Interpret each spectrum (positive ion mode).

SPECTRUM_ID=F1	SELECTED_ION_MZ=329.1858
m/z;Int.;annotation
92.0267;151;
98.9844;81;
110.0962;266;C7H12N+
136.1119;124;C9H14N+
311.1754;149;C19H23N2O2+ (H2O lost)
329.1851;999;C19H25N2O3+ (precursor)
Result: Likely formula C19H24N2O3 ([M+H]+, ion C19H25N2O3+).
Ranked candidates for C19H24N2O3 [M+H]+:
CCC12CCCN3CCC(=O)c4ccccc4N(C(=O)C31)C(O)C2 0.23
CCC1CN2CCC1CC2C(O)c1cc[n+]([O-])c2ccc(O)cc12 0.03
not listed 0.74

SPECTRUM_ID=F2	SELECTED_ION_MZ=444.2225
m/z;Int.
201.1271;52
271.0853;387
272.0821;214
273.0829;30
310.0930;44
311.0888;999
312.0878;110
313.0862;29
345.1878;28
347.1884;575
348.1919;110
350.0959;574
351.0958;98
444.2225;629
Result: Ion formula C21H34NO9+; adduct and structure open. A better scan would help confirm this. Much of the strong signal is not assigned to this ion.

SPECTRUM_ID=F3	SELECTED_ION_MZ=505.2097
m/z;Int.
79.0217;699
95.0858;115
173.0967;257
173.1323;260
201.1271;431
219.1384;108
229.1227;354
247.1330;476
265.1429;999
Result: Candidate ion formulas, none certain: C23H37O10S+ (100% of fragment height). If right, neutral C23H36O10S, [M+H]+. If C23H37O10S+: assigned ions: 265.1429 C15H21O4+, 247.1330 C15H19O3+, 229.1227 C15H17O2+, 219.1384 C14H19O2+, 201.1271 C14H17O+, 173.1323 C13H17+, 173.0967 C12H13O+, 95.0858 C7H11+, 79.0217 C2H7OS+. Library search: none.
